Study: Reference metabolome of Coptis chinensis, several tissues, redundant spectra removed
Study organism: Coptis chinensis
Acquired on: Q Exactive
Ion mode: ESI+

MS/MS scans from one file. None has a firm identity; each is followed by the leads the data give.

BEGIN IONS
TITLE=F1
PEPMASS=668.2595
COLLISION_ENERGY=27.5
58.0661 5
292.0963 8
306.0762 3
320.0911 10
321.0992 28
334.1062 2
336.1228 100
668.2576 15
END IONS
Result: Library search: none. Ranked ion formulas (unconfirmed): C37H38N3O9+, score 0.09.

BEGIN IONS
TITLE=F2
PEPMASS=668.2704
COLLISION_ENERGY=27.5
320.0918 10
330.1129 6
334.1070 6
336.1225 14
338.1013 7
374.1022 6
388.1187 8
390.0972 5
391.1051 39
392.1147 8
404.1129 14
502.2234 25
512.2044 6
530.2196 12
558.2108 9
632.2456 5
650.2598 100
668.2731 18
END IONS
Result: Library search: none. Ranked ion formulas (unconfirmed): C35H42NO12+, score 0.77. The first would be C35H41NO12 as [M+H]+. Assuming C35H42NO12+: fragment formulas: 650.2598 C35H40NO11+, 558.2108 C32H32NO8+, 530.2196 C31H32NO7+, 502.2234 C30H32NO6+, 404.1129 C23H18NO6+, 392.1147 C22H18NO6+, 390.0972 C22H16NO6+, 388.1187 C23H18NO5+, 374.1022 C22H16NO5+, 338.1013 C19H16NO5+, 336.1225 C20H18NO4+, 334.1070 C20H16NO4+, 330.1129 C21H16NO3+, 320.0918 C19H14NO4+. Mass differences fit H2O to 650.2598.

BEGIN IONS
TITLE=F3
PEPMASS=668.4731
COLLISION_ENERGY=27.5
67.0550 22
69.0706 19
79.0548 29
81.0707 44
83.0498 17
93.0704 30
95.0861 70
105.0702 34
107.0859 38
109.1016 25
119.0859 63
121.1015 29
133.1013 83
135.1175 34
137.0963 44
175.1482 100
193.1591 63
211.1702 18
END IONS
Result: Tentative composition C37H66NO9+.
Assigned peaks: 67.0550 = C5H7+ | 69.0706 = C5H9+ | 79.0548 = C6H7+ | 81.0707 = C6H9+ | 83.0498 = C5H7O+ | 93.0704 = C7H9+ | 95.0861 = C7H11+ | 105.0702 = C8H9+ | 107.0859 = C8H11+ | 109.1016 = C8H13+ | 119.0859 = C9H11+ | 121.1015 = C9H13+ | 133.1013 = C10H13+ | 135.1175 = C10H15+ | 137.0963 = C9H13O+ | 175.1482 = C13H19+ | 193.1591 = C13H21O+ | 211.1702 = C13H23O2+

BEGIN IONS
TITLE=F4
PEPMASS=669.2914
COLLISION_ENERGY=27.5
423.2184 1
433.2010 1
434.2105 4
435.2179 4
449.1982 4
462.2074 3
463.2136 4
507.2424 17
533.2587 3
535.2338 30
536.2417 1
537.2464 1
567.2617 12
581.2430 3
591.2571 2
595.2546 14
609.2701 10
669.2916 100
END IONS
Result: Likely formula C37H40N4O8 ([M+H]+, ion C37H41N4O8+). Likely class: Tetrapyrroles and derivatives.
Assigned peaks: 462.2074 = C31H28NO3+ | 507.2424 = C36H31N2O+ | 567.2617 = C33H35N4O5+ | 595.2546 = C34H35N4O6+ (C3H6O2 lost) | 609.2701 = C35H37N4O6+ (C2H4O2 lost) | 669.2916 = C37H41N4O8+ (precursor)

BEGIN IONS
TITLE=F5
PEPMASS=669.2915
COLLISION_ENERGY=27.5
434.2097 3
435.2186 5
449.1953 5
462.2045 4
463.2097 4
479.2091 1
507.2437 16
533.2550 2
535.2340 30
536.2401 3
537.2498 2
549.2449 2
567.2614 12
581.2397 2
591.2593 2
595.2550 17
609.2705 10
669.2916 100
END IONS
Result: Likely formula C37H40N4O8 ([M+H]+, ion C37H41N4O8+). Likely class: Tetrapyrroles and derivatives.
Assigned peaks: 449.1953 = C27H29O6+ | 479.2091 = C29H27N4O3+ | 537.2498 = C32H33N4O4+ | 567.2614 = C33H35N4O5+ | 581.2397 = C33H33N4O6+ (C4H8O2 lost) | 591.2593 = C35H35N4O5+ (C2H6O3 lost) | 595.2550 = C34H35N4O6+ (C3H6O2 lost) | 609.2705 = C35H37N4O6+ (C2H4O2 lost) | 669.2916 = C37H41N4O8+ (precursor)

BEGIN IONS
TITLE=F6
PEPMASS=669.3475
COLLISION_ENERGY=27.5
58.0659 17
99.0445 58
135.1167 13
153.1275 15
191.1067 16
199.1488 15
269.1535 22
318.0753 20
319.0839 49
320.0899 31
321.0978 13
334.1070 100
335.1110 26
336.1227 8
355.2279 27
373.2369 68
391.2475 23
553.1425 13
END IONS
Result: Likely formula C34H52O13 ([M+H]+, ion C34H53O13+).
Assigned peaks: 99.0445 = C5H7O2+ | 135.1167 = C10H15+ | 153.1275 = C10H17O+ | 191.1067 = C12H15O2+ | 199.1488 = C15H19+ | 269.1535 = C18H21O2+ | 320.0899 = C16H16O7+• | 321.0978 = C16H17O7+ | 355.2279 = C23H31O3+ | 373.2369 = C23H33O4+ | 391.2475 = C23H35O5+

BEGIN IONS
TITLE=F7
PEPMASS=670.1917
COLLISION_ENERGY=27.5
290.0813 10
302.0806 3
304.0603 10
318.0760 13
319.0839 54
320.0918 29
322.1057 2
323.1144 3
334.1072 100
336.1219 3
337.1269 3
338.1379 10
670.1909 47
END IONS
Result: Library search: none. Ranked ion formulas (unconfirmed): C36H32NO12+, score 0.56. Assuming C36H32NO12+: fragment formulas: 338.1379 C20H20NO4+, 334.1072 C20H16NO4+, 320.0918 C19H14NO4+, 318.0760 C19H12NO4+, 304.0603 C18H10NO4+, 290.0813 C18H12NO3+.

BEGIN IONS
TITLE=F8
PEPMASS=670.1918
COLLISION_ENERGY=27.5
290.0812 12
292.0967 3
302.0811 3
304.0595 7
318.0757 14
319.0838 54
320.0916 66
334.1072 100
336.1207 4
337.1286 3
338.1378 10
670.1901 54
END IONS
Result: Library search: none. Ranked ion formulas (unconfirmed): C36H32NO12+, score 0.53. Assuming C36H32NO12+: assigned ions: 338.1378 C20H20NO4+, 334.1072 C20H16NO4+, 320.0916 C19H14NO4+, 318.0757 C19H12NO4+, 304.0595 C18H10NO4+, 290.0812 C18H12NO3+.

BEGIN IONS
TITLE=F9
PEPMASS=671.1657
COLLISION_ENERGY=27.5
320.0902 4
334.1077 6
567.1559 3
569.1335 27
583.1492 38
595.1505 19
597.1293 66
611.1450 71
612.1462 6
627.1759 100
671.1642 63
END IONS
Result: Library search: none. No confident formula. Mass differences fit CO2 to 627.1759, C2H4O2 to 611.1450.

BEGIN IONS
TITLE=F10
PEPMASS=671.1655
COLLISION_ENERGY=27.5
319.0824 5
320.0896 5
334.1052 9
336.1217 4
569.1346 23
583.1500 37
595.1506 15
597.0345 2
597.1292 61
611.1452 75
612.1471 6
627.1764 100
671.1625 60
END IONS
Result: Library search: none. No confident formula. Mass differences fit CO2 to 627.1764, C2H4O2 to 611.1452.

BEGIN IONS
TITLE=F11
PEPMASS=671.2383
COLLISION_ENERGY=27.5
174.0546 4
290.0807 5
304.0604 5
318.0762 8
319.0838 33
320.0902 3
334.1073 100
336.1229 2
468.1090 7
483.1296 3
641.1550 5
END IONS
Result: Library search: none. Ranked ion formulas (unconfirmed): C40H35N2O8+, score 0.16.

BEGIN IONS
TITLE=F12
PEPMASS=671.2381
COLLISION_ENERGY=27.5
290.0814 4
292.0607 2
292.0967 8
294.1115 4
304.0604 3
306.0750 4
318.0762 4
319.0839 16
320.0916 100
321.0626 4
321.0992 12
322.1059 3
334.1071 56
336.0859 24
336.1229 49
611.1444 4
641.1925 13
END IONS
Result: Tentative composition C40H35N2O8+.
Assigned peaks: 290.0814 = C18H12NO3+ | 292.0967 = C18H14NO3+ | 294.1115 = C18H16NO3+ | 318.0762 = C19H12NO4+ | 319.0839 = C19H13NO4+• | 320.0916 = C19H14NO4+ | 321.0992 = C19H15NO4+• | 334.1071 = C20H16NO4+ | 336.0859 = C19H14NO5+ | 336.1229 = C20H18NO4+ | 641.1925 = C38H29N2O8+ (C2H6 lost)

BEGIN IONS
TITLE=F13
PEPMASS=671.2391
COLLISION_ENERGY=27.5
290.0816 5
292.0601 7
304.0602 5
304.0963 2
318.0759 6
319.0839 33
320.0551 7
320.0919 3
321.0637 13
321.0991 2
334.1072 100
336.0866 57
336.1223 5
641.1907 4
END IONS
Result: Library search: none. Ranked ion formulas (unconfirmed): C40H35N2O8+, score 0.18.

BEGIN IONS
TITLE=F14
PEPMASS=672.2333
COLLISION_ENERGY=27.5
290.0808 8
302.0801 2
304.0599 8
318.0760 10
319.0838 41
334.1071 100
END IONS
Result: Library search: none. Ranked ion formulas (unconfirmed): C26H42NO19+, score 0.83. Assuming C26H42NO19+: peaks explained: 334.1071 C20H16NO4+, 318.0760 C19H12NO4+, 304.0599 C18H10NO4+, 290.0808 C18H12NO3+.

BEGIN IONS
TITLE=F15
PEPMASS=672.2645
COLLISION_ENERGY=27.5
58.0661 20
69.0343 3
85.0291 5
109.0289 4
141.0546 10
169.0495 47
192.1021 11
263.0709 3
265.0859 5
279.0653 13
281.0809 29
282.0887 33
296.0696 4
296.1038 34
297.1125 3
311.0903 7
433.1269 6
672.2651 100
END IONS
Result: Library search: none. Ranked ion formulas (unconfirmed): C34H42NO13+, score 0.40. By mass alone: 141.0546 C7H9O3+, 109.0289 C6H5O2+, 85.0291 C4H5O2+.

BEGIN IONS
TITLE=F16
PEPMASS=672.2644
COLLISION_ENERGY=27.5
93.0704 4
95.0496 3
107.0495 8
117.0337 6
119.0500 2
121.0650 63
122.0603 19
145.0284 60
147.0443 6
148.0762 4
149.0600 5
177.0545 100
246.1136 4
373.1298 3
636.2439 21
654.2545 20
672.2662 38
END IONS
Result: Likely formula C34H41NO13 ([M+H]+, ion C34H42NO13+).
Assigned peaks: 93.0704 = C7H9+ | 107.0495 = C7H7O+ | 117.0337 = C8H5O+ | 121.0650 = C8H9O+ | 122.0603 = C7H8NO+ | 145.0284 = C9H5O2+ | 147.0443 = C9H7O2+ | 149.0600 = C9H9O2+ | 177.0545 = C10H9O3+ | 636.2439 = C34H38NO11+ (2 H2O lost) | 654.2545 = C34H40NO12+ (H2O lost) | 672.2662 = C34H42NO13+ (precursor)

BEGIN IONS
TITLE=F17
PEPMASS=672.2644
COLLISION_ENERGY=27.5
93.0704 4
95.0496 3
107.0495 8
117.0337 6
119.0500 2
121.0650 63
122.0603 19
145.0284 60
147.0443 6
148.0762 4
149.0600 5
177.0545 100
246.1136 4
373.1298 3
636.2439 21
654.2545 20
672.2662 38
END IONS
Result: Likely formula C34H41NO13 ([M+H]+, ion C34H42NO13+).
Assigned peaks: 93.0704 = C7H9+ | 107.0495 = C7H7O+ | 117.0337 = C8H5O+ | 121.0650 = C8H9O+ | 122.0603 = C7H8NO+ | 145.0284 = C9H5O2+ | 147.0443 = C9H7O2+ | 149.0600 = C9H9O2+ | 177.0545 = C10H9O3+ | 636.2439 = C34H38NO11+ (2 H2O lost) | 654.2545 = C34H40NO12+ (H2O lost) | 672.2662 = C34H42NO13+ (precursor)

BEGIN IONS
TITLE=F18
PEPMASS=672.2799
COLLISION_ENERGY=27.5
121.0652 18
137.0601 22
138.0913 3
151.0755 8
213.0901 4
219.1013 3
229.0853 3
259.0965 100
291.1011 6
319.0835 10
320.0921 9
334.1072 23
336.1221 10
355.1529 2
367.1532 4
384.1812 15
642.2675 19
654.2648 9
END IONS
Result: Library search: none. No confident formula. By mass alone: 137.0601 C8H9O2+, 121.0652 C8H9O+.

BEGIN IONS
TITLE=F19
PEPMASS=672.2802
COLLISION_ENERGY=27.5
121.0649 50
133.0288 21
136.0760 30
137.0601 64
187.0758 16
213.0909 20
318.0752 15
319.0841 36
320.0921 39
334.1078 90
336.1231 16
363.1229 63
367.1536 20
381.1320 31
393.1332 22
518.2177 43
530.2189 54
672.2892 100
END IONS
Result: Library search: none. Ranked ion formulas (unconfirmed): C38H42NO10+, score 0.49. By mass alone: 137.0601 C8H9O2+, 136.0760 C8H10NO+, 121.0649 C8H9O+.

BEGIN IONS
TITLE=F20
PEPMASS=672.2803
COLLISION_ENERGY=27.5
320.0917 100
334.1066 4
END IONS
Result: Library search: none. Ranked ion formulas (unconfirmed): C38H42NO10+, score 0.49.

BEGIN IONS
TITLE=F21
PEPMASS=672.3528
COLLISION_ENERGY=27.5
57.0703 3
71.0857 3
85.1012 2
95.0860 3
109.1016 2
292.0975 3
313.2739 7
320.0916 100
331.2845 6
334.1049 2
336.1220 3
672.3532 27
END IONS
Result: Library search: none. Ranked ion formulas (unconfirmed): C40H50NO8+, score 0.42.

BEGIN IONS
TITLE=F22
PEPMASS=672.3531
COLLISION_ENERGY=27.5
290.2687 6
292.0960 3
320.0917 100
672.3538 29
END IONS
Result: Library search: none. Ranked ion formulas (unconfirmed): C40H50NO8+, score 0.44.

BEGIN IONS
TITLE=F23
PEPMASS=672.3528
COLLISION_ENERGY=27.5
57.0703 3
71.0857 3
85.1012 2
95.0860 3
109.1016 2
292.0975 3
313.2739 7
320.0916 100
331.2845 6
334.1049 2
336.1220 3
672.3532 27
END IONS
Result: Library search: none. Ranked ion formulas (unconfirmed): C40H50NO8+, score 0.42.

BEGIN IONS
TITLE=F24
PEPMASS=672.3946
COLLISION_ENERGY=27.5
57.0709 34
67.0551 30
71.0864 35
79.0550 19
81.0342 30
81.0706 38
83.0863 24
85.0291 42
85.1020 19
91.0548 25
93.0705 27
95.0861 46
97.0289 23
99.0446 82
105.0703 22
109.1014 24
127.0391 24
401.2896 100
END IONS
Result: Tentative composition C34H58NO12+.
Assigned peaks: 57.0709 = C4H9+ | 67.0551 = C5H7+ | 71.0864 = C5H11+ | 79.0550 = C6H7+ | 81.0342 = C5H5O+ | 81.0706 = C6H9+ | 83.0863 = C6H11+ | 85.0291 = C4H5O2+ | 85.1020 = C6H13+ | 91.0548 = C7H7+ | 93.0705 = C7H9+ | 95.0861 = C7H11+ | 97.0289 = C5H5O2+ | 99.0446 = C5H7O2+ | 105.0703 = C8H9+ | 109.1014 = C8H13+ | 127.0391 = C6H7O3+ | 401.2896 = C22H41O6+

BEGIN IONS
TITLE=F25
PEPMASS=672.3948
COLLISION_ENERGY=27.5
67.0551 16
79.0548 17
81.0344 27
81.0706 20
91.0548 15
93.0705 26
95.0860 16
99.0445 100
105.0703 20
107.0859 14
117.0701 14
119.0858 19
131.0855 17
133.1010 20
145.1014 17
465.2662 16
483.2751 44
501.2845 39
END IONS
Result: Likely formula C34H54O12 ([M+NH4]+, ion C34H58NO12+).
Assigned peaks: 67.0551 = C5H7+ | 79.0548 = C6H7+ | 81.0344 = C5H5O+ | 81.0706 = C6H9+ | 91.0548 = C7H7+ | 93.0705 = C7H9+ | 95.0860 = C7H11+ | 99.0445 = C5H7O2+ | 105.0703 = C8H9+ | 107.0859 = C8H11+ | 117.0701 = C9H9+ | 119.0858 = C9H11+ | 131.0855 = C10H11+ | 133.1010 = C10H13+ | 145.1014 = C11H13+
